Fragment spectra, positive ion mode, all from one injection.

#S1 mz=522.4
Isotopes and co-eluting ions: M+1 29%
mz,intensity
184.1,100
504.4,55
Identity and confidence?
Tentative composition C26H53NO7P+. This scan alone may not settle the call. Estimated probability 0.70. Elutes at 2586 s. Energy setting: 35.

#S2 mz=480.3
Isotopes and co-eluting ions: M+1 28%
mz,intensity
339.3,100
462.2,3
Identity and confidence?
Tentative composition C23H47NO7P+. This scan alone may not settle the call. Estimated probability 0.70. Elutes at 2426 s. Energy setting: 35.

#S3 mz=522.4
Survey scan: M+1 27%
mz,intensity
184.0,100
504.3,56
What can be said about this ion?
Tentative composition C26H53NO7P+. This scan alone may not settle the call. Estimated probability 0.70. Elutes at 2592 s. Energy setting: 35.

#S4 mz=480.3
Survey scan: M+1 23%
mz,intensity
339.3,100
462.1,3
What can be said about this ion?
Tentative composition C23H47NO7P+. This scan alone may not settle the call. Elutes at 2424 s. Energy setting: 35.

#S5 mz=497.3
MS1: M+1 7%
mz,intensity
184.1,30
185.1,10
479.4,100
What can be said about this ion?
Tentative composition C24H51NO7P+. What was isolated is the M+1 isotope of that ion. Elutes at 2577 s. Energy setting: 35.

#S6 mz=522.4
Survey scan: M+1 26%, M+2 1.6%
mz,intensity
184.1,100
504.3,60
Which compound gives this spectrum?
Tentative composition C26H53NO7P+. This scan alone may not settle the call. Elutes at 2591 s. Energy setting: 35.

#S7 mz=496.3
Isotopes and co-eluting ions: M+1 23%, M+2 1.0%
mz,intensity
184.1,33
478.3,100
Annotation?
Tentative composition C24H51NO7P+. This scan alone may not settle the call. Estimated probability 0.85. Elutes at 2585 s. Energy setting: 35.

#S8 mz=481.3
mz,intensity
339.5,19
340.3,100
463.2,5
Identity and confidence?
Tentative composition C23H47NO7P+. What was isolated is the M+1 isotope of that ion. Elutes at 2426 s. Energy setting: 35.

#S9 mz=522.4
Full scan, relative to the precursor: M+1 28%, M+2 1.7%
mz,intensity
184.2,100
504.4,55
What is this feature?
Tentative composition C26H53NO7P+. This scan alone may not settle the call. Elutes at 2597 s. Energy setting: 35.

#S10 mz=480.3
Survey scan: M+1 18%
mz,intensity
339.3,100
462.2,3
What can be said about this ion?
Tentative composition C23H47NO7P+. This scan alone may not settle the call. Estimated probability 0.70. Elutes at 2429 s. Energy setting: 35.

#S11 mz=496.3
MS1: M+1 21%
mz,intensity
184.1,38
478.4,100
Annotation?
Tentative composition C24H51NO7P+. This scan alone may not settle the call. Elutes at 2580 s. Energy setting: 35.

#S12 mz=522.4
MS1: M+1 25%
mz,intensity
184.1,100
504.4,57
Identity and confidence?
Tentative composition C26H53NO7P+. Estimated probability 0.71. Elutes at 2589 s. Energy setting: 35.

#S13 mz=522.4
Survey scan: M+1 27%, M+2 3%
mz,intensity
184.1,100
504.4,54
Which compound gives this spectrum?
Tentative composition C26H53NO7P+. This scan alone may not settle the call. Elutes at 2601 s. Energy setting: 35.

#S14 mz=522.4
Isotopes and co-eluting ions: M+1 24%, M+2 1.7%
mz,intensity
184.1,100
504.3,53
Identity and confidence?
Tentative composition C26H53NO7P+. This scan alone may not settle the call. Elutes at 2599 s. Energy setting: 35.

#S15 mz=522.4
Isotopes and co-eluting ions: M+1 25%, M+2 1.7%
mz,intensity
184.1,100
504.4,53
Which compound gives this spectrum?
Tentative composition C26H53NO7P+. This scan alone may not settle the call. Elutes at 2595 s. Energy setting: 35.

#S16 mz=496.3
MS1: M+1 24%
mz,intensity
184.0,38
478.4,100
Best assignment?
Tentative composition C24H51NO7P+. This scan alone may not settle the call. Elutes at 2581 s. Energy setting: 35.

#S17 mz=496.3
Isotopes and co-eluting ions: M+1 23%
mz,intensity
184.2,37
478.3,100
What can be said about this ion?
Tentative composition C24H51NO7P+. Class: Glycerophospholipids. This scan alone may not settle the call. Estimated probability 0.85. Elutes at 2578 s. Energy setting: 35.

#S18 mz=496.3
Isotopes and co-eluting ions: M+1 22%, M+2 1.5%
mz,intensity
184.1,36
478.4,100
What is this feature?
Tentative composition C24H51NO7P+. This scan alone may not settle the call. Elutes at 2576 s. Energy setting: 35.

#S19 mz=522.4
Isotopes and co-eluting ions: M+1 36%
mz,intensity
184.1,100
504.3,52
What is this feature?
Tentative composition C26H53NO7P+. This scan alone may not settle the call. Estimated probability 0.70. Elutes at 2584 s. Energy setting: 35.

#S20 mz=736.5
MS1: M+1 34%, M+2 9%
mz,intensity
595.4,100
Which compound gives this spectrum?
Tentative composition C41H71NO8P+. This scan alone may not settle the call. Estimated probability 0.69. Elutes at 2661 s. Energy setting: 35.

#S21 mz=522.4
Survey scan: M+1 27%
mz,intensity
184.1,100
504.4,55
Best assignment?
Tentative composition C26H53NO7P+. Elutes at 2588 s. Energy setting: 35.

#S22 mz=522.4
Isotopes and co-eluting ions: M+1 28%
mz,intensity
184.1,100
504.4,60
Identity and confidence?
Tentative composition C26H53NO7P+. This scan alone may not settle the call. Estimated probability 0.70. Elutes at 2585 s. Energy setting: 35.

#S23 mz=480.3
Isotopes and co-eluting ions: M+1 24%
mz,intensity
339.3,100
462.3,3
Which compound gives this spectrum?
Tentatively the lipid LPE 18:1 (C23H46NO7P, [M+H]+). This scan alone may not settle the call. Estimated probability 0.67. Elutes at 2428 s. Energy setting: 35.

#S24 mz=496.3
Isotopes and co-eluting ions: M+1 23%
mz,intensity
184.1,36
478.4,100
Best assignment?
Tentative composition C24H51NO7P+. This scan alone may not settle the call. Elutes at 2575 s. Energy setting: 35.

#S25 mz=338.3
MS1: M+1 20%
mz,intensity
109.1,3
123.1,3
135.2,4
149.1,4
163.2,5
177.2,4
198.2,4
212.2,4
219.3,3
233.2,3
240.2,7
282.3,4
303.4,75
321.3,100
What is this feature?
Composition C22H44NO+; not identified further. This scan alone may not settle the call. Elutes at 2495 s. Energy setting: 35.

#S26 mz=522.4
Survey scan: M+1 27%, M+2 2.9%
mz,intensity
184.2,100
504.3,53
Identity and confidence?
Tentative composition C26H53NO7P+. This scan alone may not settle the call. Estimated probability 0.70. Elutes at 2594 s. Energy setting: 35.

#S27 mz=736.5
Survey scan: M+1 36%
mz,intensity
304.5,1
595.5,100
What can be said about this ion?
Tentative composition C41H71NO8P+. This scan alone may not settle the call. Estimated probability 0.69. Elutes at 2653 s. Energy setting: 35.

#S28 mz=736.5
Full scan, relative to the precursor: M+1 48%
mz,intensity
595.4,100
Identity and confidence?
Tentative composition C41H71NO8P+. This scan alone may not settle the call. Estimated probability 0.69. Elutes at 2644 s. Energy setting: 35.

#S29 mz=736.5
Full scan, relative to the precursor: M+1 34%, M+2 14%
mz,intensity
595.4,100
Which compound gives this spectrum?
Tentative composition C41H71NO8P+. This scan alone may not settle the call. Elutes at 2650 s. Energy setting: 35.

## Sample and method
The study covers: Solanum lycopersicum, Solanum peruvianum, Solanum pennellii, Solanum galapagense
Acquired on: LTQ-FT (Thermo Fisher Scientific)
Sample metadata: cultivar: LA1589; organism: Solanum pimpinellifolium; tissue: fruit
Title: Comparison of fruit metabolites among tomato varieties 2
